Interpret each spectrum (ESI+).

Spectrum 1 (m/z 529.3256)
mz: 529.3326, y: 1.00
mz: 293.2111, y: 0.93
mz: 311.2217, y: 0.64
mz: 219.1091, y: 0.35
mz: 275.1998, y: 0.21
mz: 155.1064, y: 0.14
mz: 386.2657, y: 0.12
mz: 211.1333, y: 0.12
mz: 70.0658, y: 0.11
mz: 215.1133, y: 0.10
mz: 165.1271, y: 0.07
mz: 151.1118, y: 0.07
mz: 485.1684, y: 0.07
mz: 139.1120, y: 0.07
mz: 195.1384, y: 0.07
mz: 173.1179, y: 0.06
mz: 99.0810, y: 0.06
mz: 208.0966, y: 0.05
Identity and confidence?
Low-mass fragments fit 173.1179 C9H17O3+, 151.1118 C10H15O+, 139.1120 C9H15O+, 99.0810 C6H11O+, 70.0658 C4H8N+. Observed at 5.6 min.

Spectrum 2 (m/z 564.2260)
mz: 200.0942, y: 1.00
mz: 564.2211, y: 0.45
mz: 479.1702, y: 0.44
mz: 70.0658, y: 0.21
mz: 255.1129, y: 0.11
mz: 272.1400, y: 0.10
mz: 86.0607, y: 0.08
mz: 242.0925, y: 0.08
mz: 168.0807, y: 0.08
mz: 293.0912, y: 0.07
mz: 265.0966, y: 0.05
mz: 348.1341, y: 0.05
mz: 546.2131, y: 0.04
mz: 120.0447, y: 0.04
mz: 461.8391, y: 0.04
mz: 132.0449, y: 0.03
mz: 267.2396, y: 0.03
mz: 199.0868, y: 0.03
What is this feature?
Tentative composition C24H38NO14+. A better scan would help confirm this. Some main peaks are unassigned, so the spectrum may be mixed. Observed at 5.7 min.

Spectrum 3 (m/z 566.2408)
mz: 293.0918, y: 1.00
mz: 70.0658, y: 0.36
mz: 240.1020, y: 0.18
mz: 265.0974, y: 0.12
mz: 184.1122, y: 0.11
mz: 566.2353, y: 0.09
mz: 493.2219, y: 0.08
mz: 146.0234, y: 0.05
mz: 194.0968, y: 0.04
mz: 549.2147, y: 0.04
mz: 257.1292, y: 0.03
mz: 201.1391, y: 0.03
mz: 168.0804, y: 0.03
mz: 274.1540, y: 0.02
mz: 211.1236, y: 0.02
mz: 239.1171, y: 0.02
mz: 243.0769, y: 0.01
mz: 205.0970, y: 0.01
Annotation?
Low-mass fragments fit 70.0658 C4H8N+. Possible markers: 70.0658 (proline immonium). Observed at 5.8 min.

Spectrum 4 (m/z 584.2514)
mz: 402.1447, y: 1.00, annotation: C23H20N3O4+
mz: 346.1551, y: 0.95, annotation: C21H20N3O2+
mz: 189.1022, y: 0.92, annotation: C11H13N2O+
mz: 311.1024, y: 0.62, annotation: C17H15N2O4+
mz: 120.0446, y: 0.61, annotation: C7H6NO+
mz: 70.0658, y: 0.55, annotation: C4H8N+
mz: 419.1716, y: 0.54, annotation: C23H23N4O4+
mz: 240.1015, y: 0.50, annotation: C15H14NO2+
mz: 194.0964, y: 0.49, annotation: C14H12N+
mz: 265.0972, y: 0.41, annotation: C16H13N2O2+
mz: 184.1119, y: 0.39, annotation: C13H14N+
mz: 393.1917, y: 0.31, annotation: C22H25N4O3+
mz: 356.1405, y: 0.18, annotation: C22H18N3O2+
mz: 274.1552, y: 0.17, annotation: C15H20N3O2+
mz: 384.1343, y: 0.15, annotation: C23H18N3O3+
mz: 205.0974, y: 0.15, annotation: C11H13N2O2+
mz: 222.0903, y: 0.14, annotation: C13H10N4+•
mz: 215.0812, y: 0.13, annotation: C12H11N2O2+
What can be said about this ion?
Tentative composition C32H34N5O6+. Likely class: Carboxylic acids and derivatives. (p = 0.69). Observed at 5.8 min.

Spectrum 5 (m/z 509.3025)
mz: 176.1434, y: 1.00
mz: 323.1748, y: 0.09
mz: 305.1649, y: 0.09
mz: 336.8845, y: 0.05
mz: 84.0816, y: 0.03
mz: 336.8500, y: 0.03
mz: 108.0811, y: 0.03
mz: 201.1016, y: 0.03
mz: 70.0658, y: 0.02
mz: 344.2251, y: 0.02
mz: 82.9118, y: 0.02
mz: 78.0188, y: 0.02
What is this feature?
Candidate ion formulas, none certain: C30H41N2O5+ (83% of fragment height). Observed at 5.8 min.

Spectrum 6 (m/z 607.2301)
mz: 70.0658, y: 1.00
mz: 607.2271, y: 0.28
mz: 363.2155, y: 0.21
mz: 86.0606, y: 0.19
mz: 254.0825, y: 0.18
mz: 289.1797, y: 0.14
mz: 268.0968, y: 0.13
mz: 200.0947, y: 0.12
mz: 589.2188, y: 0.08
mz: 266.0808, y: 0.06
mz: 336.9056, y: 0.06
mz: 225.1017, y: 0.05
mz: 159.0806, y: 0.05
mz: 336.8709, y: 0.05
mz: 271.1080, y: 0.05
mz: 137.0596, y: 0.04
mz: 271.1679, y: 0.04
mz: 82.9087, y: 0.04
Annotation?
Low-mass fragments fit 86.0606 C4H8NO+, 70.0658 C4H8N+. Possible markers: 70.0658 (proline immonium). Candidate ion formulas, none certain: C32H35N2O10+ (83% of fragment height). Observed at 5.9 min.

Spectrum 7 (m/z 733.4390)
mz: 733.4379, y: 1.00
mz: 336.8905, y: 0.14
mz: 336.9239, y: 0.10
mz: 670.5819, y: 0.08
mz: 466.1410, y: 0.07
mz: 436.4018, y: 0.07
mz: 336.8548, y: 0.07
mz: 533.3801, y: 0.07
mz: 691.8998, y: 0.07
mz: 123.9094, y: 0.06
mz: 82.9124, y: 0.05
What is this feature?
Composition C37H58N8NaO6+; not identified further. This ion alone may not settle the call. Observed at 6.0 min.

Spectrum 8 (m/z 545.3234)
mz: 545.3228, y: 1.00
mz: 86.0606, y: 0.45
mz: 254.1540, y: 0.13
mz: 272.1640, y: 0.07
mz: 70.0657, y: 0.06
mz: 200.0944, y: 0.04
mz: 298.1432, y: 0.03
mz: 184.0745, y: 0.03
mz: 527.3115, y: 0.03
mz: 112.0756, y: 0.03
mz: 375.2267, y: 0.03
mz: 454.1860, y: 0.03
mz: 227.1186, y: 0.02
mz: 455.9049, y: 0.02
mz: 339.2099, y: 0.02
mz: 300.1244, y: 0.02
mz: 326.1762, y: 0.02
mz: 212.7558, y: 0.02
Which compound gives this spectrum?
Low-mass fragments fit 86.0606 C4H8NO+, 70.0657 C4H8N+. Candidate ion formulas, none certain: C30H45N2O7+ (77% of fragment height). Observed at 6.0 min.

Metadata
Species: Indigofera tinctoria
Instrument: Orbitrap Fusion
Sample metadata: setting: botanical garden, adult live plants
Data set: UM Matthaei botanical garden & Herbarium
